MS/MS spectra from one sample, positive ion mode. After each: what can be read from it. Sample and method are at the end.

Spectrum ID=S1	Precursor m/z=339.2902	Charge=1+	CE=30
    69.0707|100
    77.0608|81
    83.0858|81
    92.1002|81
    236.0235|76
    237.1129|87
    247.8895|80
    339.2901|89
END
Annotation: Composition C21H39O3+; not identified further. A better scan would help confirm this. It comes off at 1.6 min.

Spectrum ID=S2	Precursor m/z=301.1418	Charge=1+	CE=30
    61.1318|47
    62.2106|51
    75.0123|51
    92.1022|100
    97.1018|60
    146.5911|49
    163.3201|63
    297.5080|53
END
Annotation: Composition C16H22NaO4+; not identified further. Another ion of the same compound would help confirm this. Some main peaks are unassigned, so the spectrum may be mixed. It comes off at 1.6 min.

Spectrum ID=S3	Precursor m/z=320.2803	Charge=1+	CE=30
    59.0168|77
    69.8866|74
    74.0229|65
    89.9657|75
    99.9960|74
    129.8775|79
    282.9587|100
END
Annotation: Ion formula probably C17H38NO4+. Another ion of the same compound would help confirm this. Some main peaks are unassigned, so the spectrum may be mixed. It comes off at 1.6 min.

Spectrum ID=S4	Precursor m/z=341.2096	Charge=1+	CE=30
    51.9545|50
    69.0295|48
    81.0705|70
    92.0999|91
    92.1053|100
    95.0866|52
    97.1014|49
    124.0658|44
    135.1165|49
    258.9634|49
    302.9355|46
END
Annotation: Composition C17H34KO4+; not identified further. Another ion of the same compound would help confirm this. Some main peaks are unassigned, so the spectrum may be mixed. The spectrum may be mixed. It comes off at 1.6 min.

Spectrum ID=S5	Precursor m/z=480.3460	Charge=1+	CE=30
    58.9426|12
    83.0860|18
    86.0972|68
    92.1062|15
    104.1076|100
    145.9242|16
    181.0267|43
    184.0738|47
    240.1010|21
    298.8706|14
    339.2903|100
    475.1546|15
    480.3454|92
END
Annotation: C24H51NO6P+; most likely C24H50NO6P as [M+H]+. No structure assigned. Likely class: Glycerophospholipids. A better scan would help confirm this. (p = 0.87). It comes off at 1.6 min.
Peak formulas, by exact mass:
  480.3454 = C24H51NO6P+ (precursor)
  339.2903 = C21H39O3+
  240.1010 = C8H19NO5P+
  184.0738 = C5H15NO4P+
  181.0267 = C5H10O5P+
  104.1076 = C5H14NO+
  86.0972 = C5H12N+
  83.0860 = C6H11+

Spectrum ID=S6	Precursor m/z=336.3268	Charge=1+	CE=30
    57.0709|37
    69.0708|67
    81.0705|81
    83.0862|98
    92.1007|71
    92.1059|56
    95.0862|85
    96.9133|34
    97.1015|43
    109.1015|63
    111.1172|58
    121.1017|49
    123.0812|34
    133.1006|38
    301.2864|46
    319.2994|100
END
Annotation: Composition C22H42NO+; not identified further. (p = 0.96). It comes off at 1.7 min.
Peak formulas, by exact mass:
  123.0812 = C8H11O+
  121.1017 = C9H13+
  111.1172 = C8H15+
  109.1015 = C8H13+
  97.1015 = C7H13+
  95.0862 = C7H11+
  83.0862 = C6H11+
  81.0705 = C6H9+
  69.0708 = C5H9+
  57.0709 = C4H9+

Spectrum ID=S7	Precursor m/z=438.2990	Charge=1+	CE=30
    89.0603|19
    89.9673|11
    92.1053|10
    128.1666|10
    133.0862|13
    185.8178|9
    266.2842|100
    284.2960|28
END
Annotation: Composition C21H45NO6P+; not identified further. A better scan would help confirm this. It comes off at 1.7 min.

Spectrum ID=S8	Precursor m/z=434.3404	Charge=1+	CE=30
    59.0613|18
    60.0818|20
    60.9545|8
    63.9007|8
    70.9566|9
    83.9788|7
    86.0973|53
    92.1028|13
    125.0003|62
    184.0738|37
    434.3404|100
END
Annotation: C23H49NO4P+; most likely C23H48NO4P as [M+H]+. No structure assigned. Likely class: Organonitrogen compounds. (p = 0.80). It comes off at 1.6 min.
Candidates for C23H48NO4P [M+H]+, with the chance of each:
  0.30 oleylphosphocholine, CCCCCCCCC=CCCCCCCCCOP(=O)([O-])OCC[N+](C)(C)C
  0.70 not listed
Peak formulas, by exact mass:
  434.3404 = C23H49NO4P+ (precursor)
  184.0738 = C5H15NO4P+
  125.0003 = C2H6O4P+
  86.0973 = C5H12N+
  60.0818 = C3H10N+

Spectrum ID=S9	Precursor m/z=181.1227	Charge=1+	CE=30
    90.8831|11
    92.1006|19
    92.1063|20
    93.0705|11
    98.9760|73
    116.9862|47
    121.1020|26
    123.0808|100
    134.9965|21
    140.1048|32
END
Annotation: Ion formula probably C11H17O2+. This spectrum alone may not be enough to confirm it. Some main peaks are unassigned, so the spectrum may be mixed. The spectrum may be mixed. It comes off at 1.6 min.

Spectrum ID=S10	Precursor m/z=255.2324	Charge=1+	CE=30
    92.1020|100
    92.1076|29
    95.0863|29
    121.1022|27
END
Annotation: Ion formula probably C16H31O2+. Some main peaks are unassigned, so the spectrum may be mixed. The spectrum may be mixed. It comes off at 1.6 min.

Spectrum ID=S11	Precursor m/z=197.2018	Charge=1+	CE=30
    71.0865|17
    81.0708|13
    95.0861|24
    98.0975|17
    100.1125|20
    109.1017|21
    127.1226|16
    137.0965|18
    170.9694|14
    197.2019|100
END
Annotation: Ion formula probably C12H25N2+. (p = 0.85) The spectrum may be mixed. It comes off at 1.7 min.
Candidates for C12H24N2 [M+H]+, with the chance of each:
  0.22 2,7,8,9-tetramethyl-2,8-diazaspiro[4.5]decane, CC1CC2(CCN(C)C2)CC(C)N1C
  0.03 [1-(3-methylcyclopentyl)-3-methylidenepentyl]hydrazine, C=C(CC)CC(NN)C1CCC(C)C1
  0.75 not listed
Peak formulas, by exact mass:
  197.2019 = C12H25N2+ (precursor)
  109.1017 = C8H13+
  100.1125 = C6H14N+
  98.0975 = C6H12N+
  95.0861 = C7H11+
  81.0708 = C6H9+
  71.0865 = C5H11+

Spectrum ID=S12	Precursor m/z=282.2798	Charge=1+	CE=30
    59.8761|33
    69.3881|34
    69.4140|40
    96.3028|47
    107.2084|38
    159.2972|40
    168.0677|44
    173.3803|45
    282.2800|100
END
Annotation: Ion formula probably C18H36NO+. A better scan would help confirm this. Some main peaks are unassigned, so the spectrum may be mixed. It comes off at 1.6 min.

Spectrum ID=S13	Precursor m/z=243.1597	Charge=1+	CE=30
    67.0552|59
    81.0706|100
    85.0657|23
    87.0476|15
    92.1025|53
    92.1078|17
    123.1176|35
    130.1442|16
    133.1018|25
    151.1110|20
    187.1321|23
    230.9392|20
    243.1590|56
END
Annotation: Ion formula probably C13H23O4+. A better scan would help confirm this. (p = 0.86). It comes off at 1.6 min.
Candidates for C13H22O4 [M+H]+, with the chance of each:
  0.12 methyl 2-acetyloxy-1-butylcyclopentane-1-carboxylate, CCCCC1(C(=O)OC)CCCC1OC(C)=O
  0.03 Disseminin B, CC(O)C(C)C(=O)C1COC2(C)OCC1C2C
  0.85 not listed
Peak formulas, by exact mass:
  243.1590 = C13H23O4+ (precursor)
  133.1018 = C10H13+
  123.1176 = C9H15+
  85.0657 = C5H9O+
  81.0706 = C6H9+
  67.0552 = C5H7+

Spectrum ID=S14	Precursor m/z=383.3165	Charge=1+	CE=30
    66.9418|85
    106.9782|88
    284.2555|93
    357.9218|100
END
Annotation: Ion formula probably C23H43O4+. Another ion of the same compound would help confirm this. Some main peaks are unassigned, so the spectrum may be mixed. It comes off at 1.7 min.

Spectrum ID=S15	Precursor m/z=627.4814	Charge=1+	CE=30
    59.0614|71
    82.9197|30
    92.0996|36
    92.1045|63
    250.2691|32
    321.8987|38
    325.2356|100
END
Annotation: Ion formula probably C34H68NaO8+. Another ion of the same compound would help confirm this. Some main peaks are unassigned, so the spectrum may be mixed. It comes off at 1.6 min.

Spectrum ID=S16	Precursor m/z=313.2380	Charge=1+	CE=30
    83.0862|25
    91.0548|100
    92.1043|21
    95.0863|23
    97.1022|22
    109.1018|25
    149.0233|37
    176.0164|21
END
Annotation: C18H33O4+; most likely C18H32O4 as [M+H]+. No structure assigned. (p = 0.79) The spectrum may be mixed. It comes off at 1.6 min.
Peak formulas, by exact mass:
  109.1018 = C8H13+
  97.1022 = C7H13+
  95.0863 = C7H11+
  91.0548 = C7H7+
  83.0862 = C6H11+

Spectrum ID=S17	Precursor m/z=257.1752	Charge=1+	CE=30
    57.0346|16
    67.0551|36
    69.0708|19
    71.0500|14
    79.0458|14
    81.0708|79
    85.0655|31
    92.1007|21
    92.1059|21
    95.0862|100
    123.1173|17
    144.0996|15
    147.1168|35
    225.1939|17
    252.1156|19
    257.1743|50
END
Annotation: Ion formula probably C14H25O4+. (p = 0.66). It comes off at 1.6 min.
Peak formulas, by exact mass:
  257.1743 = C14H25O4+ (precursor)
  147.1168 = C11H15+
  123.1173 = C9H15+
  95.0862 = C7H11+
  85.0655 = C5H9O+
  81.0708 = C6H9+
  71.0500 = C4H7O+
  69.0708 = C5H9+
  67.0551 = C5H7+
  57.0346 = C3H5O+

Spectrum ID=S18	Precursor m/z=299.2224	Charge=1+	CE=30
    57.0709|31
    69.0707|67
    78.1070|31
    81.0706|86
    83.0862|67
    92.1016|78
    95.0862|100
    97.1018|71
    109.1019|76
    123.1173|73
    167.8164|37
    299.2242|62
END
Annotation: Ion formula probably C17H31O4+. (p = 0.54). It comes off at 1.6 min.
Peak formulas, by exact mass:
  299.2242 = C17H31O4+ (precursor)
  123.1173 = C9H15+
  109.1019 = C8H13+
  97.1018 = C7H13+
  95.0862 = C7H11+
  83.0862 = C6H11+
  81.0706 = C6H9+
  69.0707 = C5H9+
  57.0709 = C4H9+

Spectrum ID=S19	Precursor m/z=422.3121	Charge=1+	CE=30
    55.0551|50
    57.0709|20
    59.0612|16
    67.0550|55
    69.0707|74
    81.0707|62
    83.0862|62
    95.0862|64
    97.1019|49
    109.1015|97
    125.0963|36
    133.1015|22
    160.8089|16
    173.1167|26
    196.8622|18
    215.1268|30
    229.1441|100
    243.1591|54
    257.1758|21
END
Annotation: Formula candidates: C21H44NO7+ (72% of fragment height); C22H40N5O3+ (93% of fragment height). If C21H44NO7+: assigned ions: 229.1441 C12H21O4+, 133.1015 C10H13+, 125.0963 C8H13O+, 109.1015 C8H13+, 97.1019 C7H13+, 95.0862 C7H11+, 83.0862 C6H11+, 81.0707 C6H9+, 69.0707 C5H9+, 67.0550 C5H7+, 57.0709 C4H9+, 55.0551 C4H7+. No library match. It comes off at 1.7 min.

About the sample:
Species: Homo sapiens
Acquired on: Thermo Q Exactive Orbitrap
This injection: extract: methanol; method: positive ion mode, C18 reversed phase; strain: A375; material: melanoma cells; chromatography: Reversed phase; Phenomenex Kinetex C18 (30 x 2.1mm,1.7 um)
Data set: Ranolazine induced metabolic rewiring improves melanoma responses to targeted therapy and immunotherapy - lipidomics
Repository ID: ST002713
